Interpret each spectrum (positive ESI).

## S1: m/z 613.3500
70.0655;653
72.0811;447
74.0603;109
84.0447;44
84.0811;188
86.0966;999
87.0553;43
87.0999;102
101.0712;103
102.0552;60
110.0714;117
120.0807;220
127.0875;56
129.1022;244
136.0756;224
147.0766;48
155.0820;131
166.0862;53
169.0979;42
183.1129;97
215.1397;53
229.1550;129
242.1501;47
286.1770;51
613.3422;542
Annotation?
Small ions: 127.0875 C6H11N2O+, 120.0807 C8H10N+, 102.0552 C4H8NO2+, 101.0712 C4H9N2O+, 86.0966 C5H12N+, 84.0811 C5H10N+, 74.0603 C3H8NO+, 72.0811 C4H10N+, 70.0655 C4H8N+. Possible markers: 120.0807 (phenylalanine immonium), 86.0966 (leucine or isoleucine immonium), 84.0811 (lysine or pipecolate immonium). RT 152 s.

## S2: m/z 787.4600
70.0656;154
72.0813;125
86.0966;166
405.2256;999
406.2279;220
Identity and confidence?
Small ions: 86.0966 C5H12N+, 72.0813 C4H10N+, 70.0656 C4H8N+. Possible markers: 86.0966 (leucine or isoleucine immonium), 70.0656 (proline immonium). RT 153 s.

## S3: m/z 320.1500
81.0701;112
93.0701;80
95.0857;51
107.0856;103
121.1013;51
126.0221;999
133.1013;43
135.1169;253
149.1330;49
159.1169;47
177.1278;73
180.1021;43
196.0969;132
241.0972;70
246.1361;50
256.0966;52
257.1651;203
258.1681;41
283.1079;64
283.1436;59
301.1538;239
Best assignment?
Small ions: 135.1169 C10H15+, 121.1013 C9H13+, 107.0856 C8H11+, 95.0857 C7H11+, 93.0701 C7H9+, 81.0701 C6H9+. RT 156 s.

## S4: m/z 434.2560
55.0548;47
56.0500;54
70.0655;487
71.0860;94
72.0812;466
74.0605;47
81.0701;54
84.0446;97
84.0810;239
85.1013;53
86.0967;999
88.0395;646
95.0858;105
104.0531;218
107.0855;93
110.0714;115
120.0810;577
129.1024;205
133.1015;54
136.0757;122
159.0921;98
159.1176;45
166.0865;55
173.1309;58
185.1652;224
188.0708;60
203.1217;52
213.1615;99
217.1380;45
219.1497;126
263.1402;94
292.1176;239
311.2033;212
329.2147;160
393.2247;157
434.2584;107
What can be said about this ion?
Small ions: 159.0921 C10H11N2+, 133.1015 C10H13+, 120.0810 C8H10N+, 107.0855 C8H11+, 95.0858 C7H11+, 88.0395 C3H6NO2+, 86.0967 C5H12N+, 85.1013 C6H13+, 84.0810 C5H10N+, 84.0446 C4H6NO+, 81.0701 C6H9+, 72.0812 C4H10N+, 71.0860 C5H11+, 70.0655 C4H8N+, 56.0500 C3H6N+. Possible markers: 120.0810 (phenylalanine immonium), 86.0967 (leucine or isoleucine immonium), 84.0810 (lysine or pipecolate immonium). RT 156 s.

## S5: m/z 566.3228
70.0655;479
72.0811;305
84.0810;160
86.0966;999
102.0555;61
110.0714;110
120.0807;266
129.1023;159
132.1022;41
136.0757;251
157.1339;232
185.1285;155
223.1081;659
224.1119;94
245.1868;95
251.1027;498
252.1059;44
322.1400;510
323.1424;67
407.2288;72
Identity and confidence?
Small ions: 120.0807 C8H10N+, 102.0555 C4H8NO2+, 86.0966 C5H12N+, 84.0810 C5H10N+, 72.0811 C4H10N+, 70.0655 C4H8N+. Possible markers: 120.0807 (phenylalanine immonium), 86.0966 (leucine or isoleucine immonium), 84.0810 (lysine or pipecolate immonium). RT 161 s.

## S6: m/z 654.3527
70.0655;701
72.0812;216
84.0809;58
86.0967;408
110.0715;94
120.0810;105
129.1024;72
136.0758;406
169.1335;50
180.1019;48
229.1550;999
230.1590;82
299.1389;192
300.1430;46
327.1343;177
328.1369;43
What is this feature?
[M+H]+ of C34H47N5O8; a weak lead is CC(C)CC(NC(=O)C1CCCN1C(=O)C(NC(=O)C(Cc1ccc(O)cc1)NC(=O)C(N)Cc1ccc(O)cc1)C(C)C)C(=O)O or something close to it. Class: Carboxylic acids and derivatives. Estimated probability 0.52. RT 169 s.
Ranked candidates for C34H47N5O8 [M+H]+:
CC(C)CC(NC(=O)C1CCCN1C(=O)C(NC(=O)C(Cc1ccc(O)cc1)NC(=O)C(N)Cc1ccc(O)cc1)C(C)C)C(=O)O, p=22%
CCC(C)C(NC(=O)C1CCCN1C(=O)C(NC(=O)C(Cc1ccc(O)cc1)NC(=O)C(N)Cc1ccc(O)cc1)C(C)C)C(=O)O (in silico), p=9%
not listed, p=69%
Annotated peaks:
70.0655: C4H8N+
72.0812: C4H10N+
84.0809: C5H10N+
86.0967: C5H12N+
110.0715: C5H8N3+
120.0810: C8H10N+
129.1024: C6H13N2O+
136.0758: C8H10NO+
169.1335: C9H17N2O+
180.1019: C10H14NO2+
229.1550: C11H21N2O3+
299.1389: C17H19N2O3+
327.1343: C18H19N2O4+

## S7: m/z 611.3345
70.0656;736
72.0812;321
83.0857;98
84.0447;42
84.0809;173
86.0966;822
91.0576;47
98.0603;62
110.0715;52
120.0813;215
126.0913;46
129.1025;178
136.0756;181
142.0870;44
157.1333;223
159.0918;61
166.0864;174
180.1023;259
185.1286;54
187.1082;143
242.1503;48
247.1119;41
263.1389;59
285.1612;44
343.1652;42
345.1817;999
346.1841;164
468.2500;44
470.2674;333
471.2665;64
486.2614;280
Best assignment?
Small ions: 159.0918 C10H11N2+, 120.0813 C8H10N+, 98.0603 C5H8NO+, 86.0966 C5H12N+, 84.0809 C5H10N+, 83.0857 C6H11+, 72.0812 C4H10N+, 70.0656 C4H8N+. Possible markers: 120.0813 (phenylalanine immonium), 86.0966 (leucine or isoleucine immonium), 84.0809 (lysine or pipecolate immonium). RT 175 s.

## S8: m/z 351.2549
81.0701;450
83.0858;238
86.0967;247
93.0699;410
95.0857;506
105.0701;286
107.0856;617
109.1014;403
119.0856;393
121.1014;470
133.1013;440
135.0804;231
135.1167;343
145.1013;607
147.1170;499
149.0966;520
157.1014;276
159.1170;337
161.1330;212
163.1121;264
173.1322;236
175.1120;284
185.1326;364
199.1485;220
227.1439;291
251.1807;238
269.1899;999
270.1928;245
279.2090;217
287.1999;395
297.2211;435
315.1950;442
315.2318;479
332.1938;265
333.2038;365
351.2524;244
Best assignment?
Candidate ion formulas, none certain: C22H31N4+ (76% of fragment height). Small ions: 173.1322 C13H17+, 161.1330 C12H17+, 159.1170 C12H15+, 149.0966 C10H13O+, 147.1170 C11H15+, 145.1013 C11H13+, 135.1167 C10H15+, 133.1013 C10H13+, 121.1014 C9H13+, 119.0856 C9H11+, 109.1014 C8H13+, 107.0856 C8H11+, 105.0701 C8H9+, 95.0857 C7H11+, 93.0699 C7H9+, 86.0967 C5H12N+, 83.0858 C6H11+, 81.0701 C6H9+. Possible markers: 86.0967 (leucine or isoleucine immonium). RT 177 s.

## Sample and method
Organism: Rattus norvegicus
Mass spectrometer: Q Exactive
Material: feces
Data set: ONR RatStudy
Accession: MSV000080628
